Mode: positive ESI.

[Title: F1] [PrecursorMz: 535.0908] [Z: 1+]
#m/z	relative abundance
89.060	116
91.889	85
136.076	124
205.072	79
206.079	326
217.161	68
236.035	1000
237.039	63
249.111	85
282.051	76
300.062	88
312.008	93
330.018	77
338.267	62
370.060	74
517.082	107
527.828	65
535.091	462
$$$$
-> By mass alone: 136.076 C8H10NO+, 89.060 C4H9O2+. Formula: undetermined. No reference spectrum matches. Observed at 198 s.

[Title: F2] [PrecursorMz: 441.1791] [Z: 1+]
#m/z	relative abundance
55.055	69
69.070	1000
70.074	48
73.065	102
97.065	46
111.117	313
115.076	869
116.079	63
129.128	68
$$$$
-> By mass alone: 129.128 C8H17O+, 115.076 C6H11O2+, 111.117 C8H15+, 73.065 C4H9O+, 69.070 C5H9+, 55.055 C4H7+. Candidate ion formulas, none certain: C21H30ClN2O6+ 0.18. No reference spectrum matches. Observed at 201 s.

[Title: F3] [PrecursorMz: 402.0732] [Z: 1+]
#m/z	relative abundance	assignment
89.060	75
106.065	187	C7H8N+
133.086	56
135.056	1000	C7H7N2O+
136.059	52
136.076	115
181.007	119	C7H5N2O2S+
204.064	88	C9H9F3NO+
205.071	156	C9H10F3NO+•
220.059	57
222.074	567
223.077	47
268.025	130	C9H9F3NO3S+
338.111	218	C16H15F3N3O2+ (loss of O2S)
402.073	548	precursor
$$$$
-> [M+H]+ of C16H14F3N3O4S; best candidate, uncertain: Cc1c(OCC(F)(F)F)ccnc1CS(=O)(=O)c1nc2ccc(O)cc2[nH]1. Likely class: Benzimidazoles. Observed at 195 s.
Possible structures for C16H14F3N3O4S [M+H]+ (probability): Cc1c(OCC(F)(F)F)ccnc1CS(=O)(=O)c1nc2ccc(O)cc2[nH]1, p=70%; Cc1c(OCC(F)(F)F)cc[n+]([O-])c1CS(=O)(=O)c1nc2ccccc2[nH]1, p=4%; not listed, p=26%

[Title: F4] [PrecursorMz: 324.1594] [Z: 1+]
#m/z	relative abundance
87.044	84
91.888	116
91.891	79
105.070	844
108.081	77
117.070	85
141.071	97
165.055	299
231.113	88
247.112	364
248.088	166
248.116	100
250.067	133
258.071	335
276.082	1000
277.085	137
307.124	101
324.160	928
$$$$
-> By mass alone: 141.071 C11H9+, 117.070 C9H9+, 108.081 C7H10N+, 105.070 C8H9+, 87.044 C4H7O2+. Formula: undetermined. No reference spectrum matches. Observed at 200 s.

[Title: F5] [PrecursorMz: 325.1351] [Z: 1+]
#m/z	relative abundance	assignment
70.065	61	C4H8N+
91.889	56
105.070	244	C8H9+
109.101	54	C8H13+
141.070	56
165.055	240
172.040	96	C10H6NO2+
247.112	250	C18H15O+ (loss of CH3FN2O)
248.087	94	C17H11FN+ (loss of C2H7NO2)
248.115	91
250.067	111	C16H9FNO+ (loss of C3H9NO)
256.076	86
258.071	345	C18H9FN+ (loss of CH9NO2)
259.075	73
276.082	1000	C18H11FNO+ (loss of CH7NO)
277.086	179
307.126	74	C19H16FN2O+ (loss of H2O)
325.135	989	precursor
$$$$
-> Tentatively CNCCCC1(c2ccc(F)cc2)OC(=O)c2cc(C#N)ccc21 or a related isomer (C19H17FN2O2, [M+H]+). A better scan would help confirm this. Observed at 199 s.
Possible structures for C19H17FN2O2 [M+H]+ (probability): CNCCCC1(c2ccc(F)cc2)OC(=O)c2cc(C#N)ccc21, p=31%; CNC(=O)CCC1(c2ccc(F)cc2)OCc2cc(C#N)ccc21, p=3%; not listed, p=66%

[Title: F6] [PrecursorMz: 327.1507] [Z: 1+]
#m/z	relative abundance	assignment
69.070	179	C5H9+
89.060	49
109.045	610	C7H6F+
110.048	49
116.050	131	C8H6N+
195.092	60
234.071	67	C16H9FN+ (loss of C3H11NO2)
240.081	49
260.087	94	C18H11FN+ (loss of CH9NO2)
262.103	424	C18H13FN+ (loss of CH7NO2)
263.107	77
291.130	1000	C19H16FN2+ (loss of 2 H2O)
292.133	202
309.140	272	C19H18FN2O+ (loss of H2O)
310.144	58
$$$$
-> Tentatively N#Cc1ccc2c(c1)COC2(CCCNCO)c1ccc(F)cc1 or a related isomer (C19H19FN2O2, [M+H]+). Likely class: Benzene and substituted derivatives. Observed at 191 s.
Possible structures for C19H19FN2O2 [M+H]+ (probability): N#Cc1ccc2c(c1)COC2(CCCNCO)c1ccc(F)cc1, p=32%; CN(O)CCCC1(c2ccc(F)cc2)OCc2cc(C#N)ccc21 (in silico), p=6%; not listed, p=62%

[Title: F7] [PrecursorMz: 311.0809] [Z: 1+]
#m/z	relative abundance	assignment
92.049	162	C6H6N+
108.045	322	C6H6NO+
109.045	866
110.048	69
116.050	147	C8H6N+
155.069	52
156.012	657	C6H6NO2S+
156.077	745	C6H10N3O2+
157.015	38
157.080	46
166.065	43
218.023	114	C6H8N3O4S+ (loss of C6H7N)
234.071	89
245.103	180	C12H13N4O2+ (loss of H2O2S)
262.103	380
263.106	76
293.145	111
311.081	1000	precursor
$$$$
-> Composition C12H15N4O4S+; not identified further. Likely class: Benzene and substituted derivatives. Observed at 202 s.

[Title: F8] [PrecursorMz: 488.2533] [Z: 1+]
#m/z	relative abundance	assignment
57.034	108	C3H5O+
67.055	64	C5H7+
69.070	796	C5H9+
70.074	44
109.101	543	C8H13+
110.105	67
111.117	271	C8H15+
127.112	1000	C8H15O+
128.115	127
$$$$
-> Ion formula probably C20H42NO10S+. Another ion of the same compound would help confirm this. Observed at 192 s.

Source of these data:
Species: Homo sapiens
Mass spectrometer: Q Exactive
Preparation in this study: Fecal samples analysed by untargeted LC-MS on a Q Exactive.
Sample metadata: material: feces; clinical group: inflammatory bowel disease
Dataset: IBD Stool Samples Metabolomics
Keywords: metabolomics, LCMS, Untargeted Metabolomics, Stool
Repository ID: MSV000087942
